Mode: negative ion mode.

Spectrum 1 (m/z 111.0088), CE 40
111.009|100 [precursor]
85.029|4
81.041|3
78.959|13
67.019|27 [C4H3O-]
54.029|2
50.039|2
ID: Ion C5H3O3-, likely [M-H]- of C5H4O3; structure open. This scan alone may not settle the call. Confidence 0.92. Retention 0.6 min.
Ranked candidates for C5H4O3 [M-H]-: 10% Citraconic anhydride, CC1=CC(=O)OC1=O | 4% C=C1C=C(O)C(=O)O1 (in silico) | 86% something else

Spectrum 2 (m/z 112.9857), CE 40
112.986|2 [precursor]
84.991|3
68.996|100 [CF3-]
ID: Tentatively Trifluoroacetic acid, O=C(O)C(F)(F)F or a related isomer (C2HF3O2, [M-H]-). Likely class: Carboxylic acids and derivatives. Confidence 0.52. Retention 0.7 min.
Ranked candidates for C2HF3O2 [M-H]-: 48% Trifluoroacetic acid, O=C(O)C(F)(F)F | 52% something else

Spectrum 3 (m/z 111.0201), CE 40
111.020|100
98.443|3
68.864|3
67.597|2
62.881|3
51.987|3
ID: Tentative composition C4H3N2O2-. This scan alone may not settle the call. Retention 0.9 min.

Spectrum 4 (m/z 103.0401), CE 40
103.040|21 [precursor]
91.356|11
86.125|11
80.506|12
65.673|10
59.014|100 [C2H3O2-]
58.629|10
57.359|11
57.035|38 [C3H5O-]
51.707|12
50.681|13
ID: The ion is C4H7O3-. Confidence 1.00. Retention 1.0 min.

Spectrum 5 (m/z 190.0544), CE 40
190.055|52 [precursor]
166.865|14
148.044|100 [C5H10NO2S-]
142.051|76 [C6H8NO3-]
137.033|14
101.952|22
98.061|14 [C5H8NO-]
84.045|43 [C4H6NO-]
80.097|13
76.045|13
72.040|14
72.022|15
64.918|13
59.028|13
ID: [M-H]- of C7H13NO3S, probably N-acetyl-dl-methionine, CSCCC(NC(C)=O)C(=O)O. Confidence 0.88. Retention 2.0 min.
Ranked candidates for C7H13NO3S [M-H]-: 88% N-acetyl-dl-methionine, CSCCC(NC(C)=O)C(=O)O | 12% something else

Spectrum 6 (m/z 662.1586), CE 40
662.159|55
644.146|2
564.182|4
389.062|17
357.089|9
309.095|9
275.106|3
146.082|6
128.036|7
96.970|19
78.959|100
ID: No confident match or formula. Retention 2.3 min.

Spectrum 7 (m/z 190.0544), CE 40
190.054|34 [precursor]
148.044|100 [C5H10NO2S-]
145.942|15
142.051|54 [C6H8NO3-]
133.917|13
108.980|13
101.952|17
84.045|43 [C4H6NO-]
82.008|12
ID: [M-H]- of C7H13NO3S, probably N-acetyl-dl-methionine, CSCCC(NC(C)=O)C(=O)O. Likely class: Carboxylic acids and derivatives. Confidence 0.89. Retention 2.3 min.
Ranked candidates for C7H13NO3S [M-H]-: 89% N-acetyl-dl-methionine, CSCCC(NC(C)=O)C(=O)O | 11% something else

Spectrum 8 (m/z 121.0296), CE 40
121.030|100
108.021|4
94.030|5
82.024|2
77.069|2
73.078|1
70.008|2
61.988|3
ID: The ion is C7H5O2-. Retention 4.0 min.

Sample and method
Organism or sample type: Mus musculus
Acquired on: Thermo Q Exactive HF hybrid Orbitrap
Run details: genotype: wild type; time: 2 days; material: brown adipose tissue; method: negative mode, BEH C18; treatment: cold exposure 4 C
Study: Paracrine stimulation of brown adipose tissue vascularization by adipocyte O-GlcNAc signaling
